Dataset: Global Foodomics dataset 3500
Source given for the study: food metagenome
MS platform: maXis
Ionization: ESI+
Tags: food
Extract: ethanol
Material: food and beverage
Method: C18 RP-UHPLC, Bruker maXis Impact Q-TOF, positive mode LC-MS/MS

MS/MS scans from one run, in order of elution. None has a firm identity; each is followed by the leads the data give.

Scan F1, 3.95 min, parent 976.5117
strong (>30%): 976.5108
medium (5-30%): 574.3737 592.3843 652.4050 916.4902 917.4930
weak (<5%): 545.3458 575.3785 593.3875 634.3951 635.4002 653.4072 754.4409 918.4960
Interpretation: Precursor loses C2H4O2 to 916.4902, C12H20O10 to 652.4050. Formula: undetermined. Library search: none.

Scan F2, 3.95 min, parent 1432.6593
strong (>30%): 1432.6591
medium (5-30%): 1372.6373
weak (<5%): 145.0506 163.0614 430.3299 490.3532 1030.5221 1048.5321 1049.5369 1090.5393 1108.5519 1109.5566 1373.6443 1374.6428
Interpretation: Precursor loses C2H4O2 to 1372.6373, C12H20O10 to 1108.5519. Formula: undetermined. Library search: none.

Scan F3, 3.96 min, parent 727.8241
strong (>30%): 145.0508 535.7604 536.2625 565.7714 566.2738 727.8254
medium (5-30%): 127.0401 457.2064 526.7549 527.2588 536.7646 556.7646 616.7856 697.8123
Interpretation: Precursor loses CH2O to 697.8123, C6H10O5 to 565.7714. Formula: undetermined. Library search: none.

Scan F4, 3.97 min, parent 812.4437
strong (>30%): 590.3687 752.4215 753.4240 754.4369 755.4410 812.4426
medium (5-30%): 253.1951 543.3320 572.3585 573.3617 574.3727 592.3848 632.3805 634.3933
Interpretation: Precursor loses C2H4O2 to 752.4215, C6H12O6 to 632.3805. Formula: undetermined. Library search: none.

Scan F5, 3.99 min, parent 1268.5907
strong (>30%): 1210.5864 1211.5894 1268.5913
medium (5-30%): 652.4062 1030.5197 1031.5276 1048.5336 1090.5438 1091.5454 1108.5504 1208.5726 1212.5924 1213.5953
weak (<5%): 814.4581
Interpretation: Tentatively CC(=O)OC1CC(COC2OC(CO)C(O)C(O)C2O)CNC12OC1CC3C4CCC5CC(OC6OC(CO)C(OC7OC(CO)C(OC8OC=C(O)C(O)C8O)C(O)C7OC7OC(CO)C(O)C(O)C7O)C(O)C6O)CCC5(C)C4CCC3(C)C1C2C or a related isomer (C58H93NO29, [M+H]+). Estimated probability 0.67.
Peak assignments: m/z 814.4581 C41H68NO15+; m/z 1031.5276 C47H83O24+; m/z 1048.5336 C50H82NO22+; m/z 1090.5438 C52H84NO23+; m/z 1208.5726 C56H90NO27+ (loss of C2H4O2); m/z 1210.5864 C56H92NO27+ (loss of C2H2O2); m/z 1268.5913 precursor

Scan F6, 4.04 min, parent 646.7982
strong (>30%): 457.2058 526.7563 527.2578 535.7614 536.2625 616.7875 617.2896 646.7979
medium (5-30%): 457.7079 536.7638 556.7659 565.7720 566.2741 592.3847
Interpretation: Precursor loses CH2O to 616.7875. Formula: undetermined. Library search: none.

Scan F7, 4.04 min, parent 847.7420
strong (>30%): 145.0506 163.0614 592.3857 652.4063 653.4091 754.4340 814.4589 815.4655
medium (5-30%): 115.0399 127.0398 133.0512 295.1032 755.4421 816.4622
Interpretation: By mass alone: 115.0399 C5H7O3+. Formula: undetermined. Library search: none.

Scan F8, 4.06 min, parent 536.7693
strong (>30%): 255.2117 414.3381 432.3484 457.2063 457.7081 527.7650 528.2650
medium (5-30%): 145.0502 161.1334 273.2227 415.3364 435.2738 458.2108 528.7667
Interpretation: By mass alone: 161.1334 C12H17+. Formula: undetermined. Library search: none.

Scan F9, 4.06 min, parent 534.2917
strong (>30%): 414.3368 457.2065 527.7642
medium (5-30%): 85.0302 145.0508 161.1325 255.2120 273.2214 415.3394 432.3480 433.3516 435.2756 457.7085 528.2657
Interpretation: By mass alone: 85.0302 C4H5O2+. Formula: undetermined. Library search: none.

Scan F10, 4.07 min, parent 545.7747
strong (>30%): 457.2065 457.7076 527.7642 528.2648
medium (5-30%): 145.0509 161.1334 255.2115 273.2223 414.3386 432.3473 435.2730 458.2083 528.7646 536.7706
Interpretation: Precursor loses H2O to 527.7642. By mass alone: 161.1334 C12H17+. Formula: undetermined. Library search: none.

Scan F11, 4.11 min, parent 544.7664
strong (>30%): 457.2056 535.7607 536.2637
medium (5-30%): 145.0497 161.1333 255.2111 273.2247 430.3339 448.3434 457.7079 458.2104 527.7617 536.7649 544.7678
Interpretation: By mass alone: 161.1333 C12H17+. Formula: undetermined. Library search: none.

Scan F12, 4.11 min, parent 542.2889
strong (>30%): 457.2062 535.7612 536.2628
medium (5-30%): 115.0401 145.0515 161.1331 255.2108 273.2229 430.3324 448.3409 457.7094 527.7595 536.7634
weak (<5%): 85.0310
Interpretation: By mass alone: 161.1331 C12H17+, 115.0401 C5H7O3+. Formula: undetermined. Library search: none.

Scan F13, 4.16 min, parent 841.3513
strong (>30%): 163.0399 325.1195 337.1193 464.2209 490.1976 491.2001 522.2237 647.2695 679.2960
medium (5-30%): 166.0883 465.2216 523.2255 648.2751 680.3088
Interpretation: Ion C41H53N4O15+, likely [M+H]+ of C41H52N4O15; structure open. Estimated probability 0.71.
Ranked candidates for C41H52N4O15 [M+H]+: COC(=O)C1C(=O)c2c([nH]c(Cc3[nH]c(C=O)c(C)c3CCOC3OC(CO)C(O)C(O)C3O)c2C)C1c1[nH]c(CC2NC(=O)C(C(O)CO)=C2C)c(C)c1CCC(=O)O (28%); none of these (72%)
Peak assignments: m/z 163.0399 C9H7O3+; m/z 166.0883 C9H12NO2+; m/z 325.1195 C18H17N2O4+

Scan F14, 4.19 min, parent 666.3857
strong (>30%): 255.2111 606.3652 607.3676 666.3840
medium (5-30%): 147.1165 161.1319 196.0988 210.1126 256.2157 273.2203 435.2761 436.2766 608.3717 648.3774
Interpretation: Best ion formula, uncertain: C35H56NO11+. Estimated probability 0.59.
Ranked candidates for C35H55NO11 [M+H]+: CC(=O)OC1CC(C(=O)O)CNC12OC1CC3C4CCC5CC(OC6OC(CO)C(O)C(O)C6O)CCC5(C)C4CCC3(C)C1C2C (in silico) (11%); none of these (89%)
Peak assignments: m/z 147.1165 C11H15+; m/z 196.0988 C10H14NO3+; m/z 210.1126 C11H16NO3+; m/z 255.2111 C19H27+; m/z 435.2761 C25H39O6+; m/z 606.3652 C33H52NO9+ (loss of C2H4O2); m/z 648.3774 C35H54NO10+ (loss of H2O); m/z 666.3840 precursor

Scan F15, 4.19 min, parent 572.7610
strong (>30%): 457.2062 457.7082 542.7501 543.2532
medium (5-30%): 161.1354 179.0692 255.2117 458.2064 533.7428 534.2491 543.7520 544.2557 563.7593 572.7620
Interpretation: Precursor loses CH2O to 542.7501. Formula: undetermined. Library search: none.

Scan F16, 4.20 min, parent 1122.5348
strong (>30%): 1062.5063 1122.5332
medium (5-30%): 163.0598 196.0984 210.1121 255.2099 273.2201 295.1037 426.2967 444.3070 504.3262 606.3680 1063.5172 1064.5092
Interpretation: Best ion formula, uncertain: C52H84NO25+. Estimated probability 0.52.
Peak assignments: m/z 163.0598 C6H11O5+; m/z 196.0984 C10H14NO3+; m/z 210.1121 C11H16NO3+; m/z 295.1037 C11H19O9+; m/z 1122.5332 precursor

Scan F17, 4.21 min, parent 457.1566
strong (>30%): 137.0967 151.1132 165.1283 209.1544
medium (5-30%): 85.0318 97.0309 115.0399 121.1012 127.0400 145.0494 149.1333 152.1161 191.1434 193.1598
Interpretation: Best ion formula, uncertain: C17H29O14+. This scan alone may not settle the call. Estimated probability 0.88.
Peak assignments: m/z 115.0399 C5H7O3+; m/z 121.1012 C9H13+; m/z 127.0400 C6H7O3+; m/z 137.0967 C9H13O+; m/z 145.0494 C6H9O4+; m/z 149.1333 C11H17+; m/z 151.1132 C10H15O+; m/z 165.1283 C11H17O+; m/z 191.1434 C13H19O+; m/z 193.1598 C13H21O+; m/z 209.1544 C13H21O2+

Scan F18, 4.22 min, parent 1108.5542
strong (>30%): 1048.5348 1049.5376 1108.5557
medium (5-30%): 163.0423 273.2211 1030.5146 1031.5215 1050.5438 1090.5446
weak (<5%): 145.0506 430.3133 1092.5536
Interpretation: Tentatively CC(=O)OC1C(C)CNC2C(C)C3C(CC4C5CCC6CC(OC7OC(CO)C(OC8OC(CO)C(O)C(OC9OCC(O)C(O)C9O)C8OC8OC(CO)C(O)C(O)C8O)C(O)C7O)CCC6(C)C5CCC43C)OC21O or a related isomer (C52H85NO24, [M+H]+). Class: Steroids and steroid derivatives. This scan alone may not settle the call. Estimated probability 0.66.
Ranked candidates for C52H85NO24 [M+H]+: CC(=O)OC1C(C)CNC2C(C)C3C(CC4C5CCC6CC(OC7OC(CO)C(OC8OC(CO)C(O)C(OC9OCC(O)C(O)C9O)C8OC8OC(CO)C(O)C(O)C8O)C(O)C7O)CCC6(C)C5CCC43C)OC21O (14%); CC(=O)OC1CC(CO)CNC12OC1CC3C4CCC5CC(OC6OC(CO)C(OC7OC(CO)C(O)C(OC8OCC(O)C(O)C8O)C7OC7OC(CO)C(O)C(O)C7O)C(O)C6O)CCC5(C)C4CCC3(C)C1C2C (in silico) (4%); none of these (82%)
Peak assignments: m/z 145.0506 C6H9O4+; m/z 273.2211 C19H29O+; m/z 430.3133 C30H40NO+; m/z 1030.5146 C46H80NO24+ (loss of C6H6); m/z 1048.5348 C50H82NO22+ (loss of C2H4O2); m/z 1090.5446 C52H84NO23+ (loss of H2O); m/z 1108.5557 precursor

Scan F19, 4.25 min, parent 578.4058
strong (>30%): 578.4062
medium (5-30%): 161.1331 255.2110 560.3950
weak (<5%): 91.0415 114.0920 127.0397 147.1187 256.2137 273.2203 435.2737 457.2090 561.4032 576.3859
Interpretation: Likely CC1CCC2(NC1)OC1CC3C4CCC5CC(OC6OC(CO)C(O)C(O)C6O)CCC5(C)C4CCC3(C)C1C2C or a close isomer (C33H55NO7, [M+H]+). Class: Steroids and steroid derivatives. Estimated probability 0.70.
Ranked candidates for C33H55NO7 [M+H]+: CC1CCC2(NC1)OC1CC3C4CCC5CC(OC6OC(CO)C(O)C(O)C6O)CCC5(C)C4CCC3(C)C1C2C (70%); none of these (30%)
Peak assignments: m/z 114.0920 C6H12NO+; m/z 127.0397 C6H7O3+; m/z 147.1187 C11H15+; m/z 161.1331 C12H17+; m/z 255.2110 C19H27+; m/z 435.2737 C25H39O6+; m/z 560.3950 C33H54NO6+ (loss of H2O); m/z 578.4062 precursor

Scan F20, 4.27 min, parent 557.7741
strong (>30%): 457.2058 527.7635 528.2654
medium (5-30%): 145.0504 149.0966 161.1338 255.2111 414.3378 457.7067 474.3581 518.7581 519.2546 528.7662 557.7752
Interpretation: Precursor loses CH2O to 527.7635. By mass alone: 161.1338 C12H17+. Formula: undetermined. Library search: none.

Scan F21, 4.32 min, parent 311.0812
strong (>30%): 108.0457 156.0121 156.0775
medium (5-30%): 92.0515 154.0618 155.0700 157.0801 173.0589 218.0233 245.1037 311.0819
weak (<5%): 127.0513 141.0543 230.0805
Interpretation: [M+H]+ of C12H14N4O4S, probably Sulfadimethoxine, COc1cc(NS(=O)(=O)c2ccc(N)cc2)nc(OC)n1. Class: Benzene and substituted derivatives. Estimated probability 0.79.
Ranked candidates for C12H14N4O4S [M+H]+: Sulfadimethoxine, COc1cc(NS(=O)(=O)c2ccc(N)cc2)nc(OC)n1 (79%); sulphamoprine, COc1cc(OC)nc(NS(=O)(=O)c2ccc(N)cc2)n1 (9%); Sulfadoxine, COc1ncnc(NS(=O)(=O)c2ccc(N)cc2)c1OC (5%); none of these (7%)
Peak assignments: m/z 108.0457 C6H6NO+; m/z 127.0513 C5H7N2O2+; m/z 154.0618 C6H8N3O2+ (piece *Nc1cc(OC)nc(OC)n1); m/z 156.0121 C6H6NO2S+ (piece *S(=O)(=O)c1ccc(N)cc1); m/z 156.0775 C6H10N3O2+ (piece *Nc1cc(OC)nc(OC)n1); m/z 218.0233 C6H8N3O4S+ (piece *S(=O)(=O)Nc1cc(OC)nc(OC)n1); m/z 245.1037 C12H13N4O2+ (loss of H2O2S); m/z 311.0819 precursor

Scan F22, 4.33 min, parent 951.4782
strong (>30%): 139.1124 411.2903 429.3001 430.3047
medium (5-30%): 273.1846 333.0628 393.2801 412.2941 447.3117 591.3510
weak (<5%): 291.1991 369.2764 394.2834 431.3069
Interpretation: Ion C45H75O21+, likely [M+H]+ of C45H74O21; structure open. Class: Steroids and steroid derivatives. Estimated probability 0.80.
Peak assignments: m/z 139.1124 C9H15O+; m/z 273.1846 C18H25O2+; m/z 291.1991 C18H27O3+; m/z 333.0628 C16H13O8+; m/z 393.2801 C27H37O2+; m/z 411.2903 C27H39O3+; m/z 429.3001 C27H41O4+; m/z 447.3117 C27H43O5+

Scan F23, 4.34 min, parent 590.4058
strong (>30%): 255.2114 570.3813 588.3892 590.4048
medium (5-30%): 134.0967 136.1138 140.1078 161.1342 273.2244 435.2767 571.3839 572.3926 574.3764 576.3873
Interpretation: Ion C34H56NO7+, likely [M+H]+ of C34H55NO7; structure open.

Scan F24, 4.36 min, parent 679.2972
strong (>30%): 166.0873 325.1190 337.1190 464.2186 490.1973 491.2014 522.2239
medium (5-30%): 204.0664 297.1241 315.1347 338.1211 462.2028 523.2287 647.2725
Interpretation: Tentatively Hv-NCC-1, COC(=O)C1C(=O)c2c([nH]c(Cc3[nH]c(C=O)c(C)c3CCO)c2C)C1c1[nH]c(CC2NC(=O)C(C(O)CO)=C2C)c(C)c1CCC(=O)O (C35H42N4O10, [M+H]+). Class: Tetrapyrroles and derivatives. Estimated probability 0.69.
Ranked candidates for C35H42N4O10 [M+H]+: Hv-NCC-1, COC(=O)C1C(=O)c2c([nH]c(Cc3[nH]c(C=O)c(C)c3CCO)c2C)C1c1[nH]c(CC2NC(=O)C(C(O)CO)=C2C)c(C)c1CCC(=O)O (69%); none of these (31%)
Peak assignments: m/z 166.0873 C9H12NO2+; m/z 204.0664 C11H10NO3+; m/z 297.1241 C17H17N2O3+; m/z 315.1347 C17H19N2O4+; m/z 325.1190 C18H17N2O4+; m/z 337.1190 C19H17N2O4+; m/z 462.2028 C26H28N3O5+; m/z 464.2186 C26H30N3O5+; m/z 522.2239 C28H32N3O7+; m/z 647.2725 C34H39N4O9+ (loss of CH4O)

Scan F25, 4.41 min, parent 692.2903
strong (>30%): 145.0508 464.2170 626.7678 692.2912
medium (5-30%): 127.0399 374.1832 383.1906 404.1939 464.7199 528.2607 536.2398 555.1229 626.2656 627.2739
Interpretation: Ion C33H43N5NaO10+, likely [M+Na]+ of C33H43N5O10; structure open. Class: Polypeptides. Another ion of the same compound would help confirm this. Estimated probability 0.86.
Peak assignments: m/z 127.0399 C6H7O3+; m/z 627.2739 C31H39N4O10+ (loss of C2H4NNa); m/z 692.2912 precursor

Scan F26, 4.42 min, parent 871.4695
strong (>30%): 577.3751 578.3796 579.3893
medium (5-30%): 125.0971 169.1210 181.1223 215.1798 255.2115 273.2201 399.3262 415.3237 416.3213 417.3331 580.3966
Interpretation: Best ion formula, uncertain: C44H71O17+. Estimated probability 0.74.
Peak assignments: m/z 125.0971 C8H13O+; m/z 181.1223 C11H17O2+; m/z 215.1798 C16H23+; m/z 255.2115 C19H27+; m/z 399.3262 C27H43O2+; m/z 415.3237 C27H43O3+; m/z 577.3751 C33H53O8+; m/z 579.3893 C33H55O8+

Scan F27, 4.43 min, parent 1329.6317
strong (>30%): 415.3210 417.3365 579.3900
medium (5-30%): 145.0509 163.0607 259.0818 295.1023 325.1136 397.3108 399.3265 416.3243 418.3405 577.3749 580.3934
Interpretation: Best ion formula, uncertain: C61H101O31+. Estimated probability 0.53.
Peak assignments: m/z 145.0509 C6H9O4+; m/z 163.0607 C6H11O5+; m/z 259.0818 C11H15O7+; m/z 295.1023 C11H19O9+; m/z 325.1136 C12H21O10+; m/z 397.3108 C27H41O2+; m/z 399.3265 C27H43O2+; m/z 415.3210 C27H43O3+; m/z 417.3365 C27H45O3+

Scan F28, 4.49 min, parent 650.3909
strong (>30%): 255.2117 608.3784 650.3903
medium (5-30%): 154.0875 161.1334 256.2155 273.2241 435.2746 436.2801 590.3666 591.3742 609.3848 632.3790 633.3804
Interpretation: Best ion formula, uncertain: C35H56NO10+. Estimated probability 0.74.
Peak assignments: m/z 154.0875 C8H12NO2+; m/z 161.1334 C12H17+; m/z 255.2117 C19H27+; m/z 273.2241 C19H29O+; m/z 435.2746 C25H39O6+; m/z 608.3784 C33H54NO9+ (loss of C2H2O); m/z 632.3790 C35H54NO9+ (loss of H2O); m/z 650.3903 precursor

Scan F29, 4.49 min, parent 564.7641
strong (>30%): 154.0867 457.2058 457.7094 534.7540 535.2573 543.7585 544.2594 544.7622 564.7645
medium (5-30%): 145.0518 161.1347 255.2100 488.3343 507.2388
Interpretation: Precursor loses CH2O to 534.7540. Formula: undetermined. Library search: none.
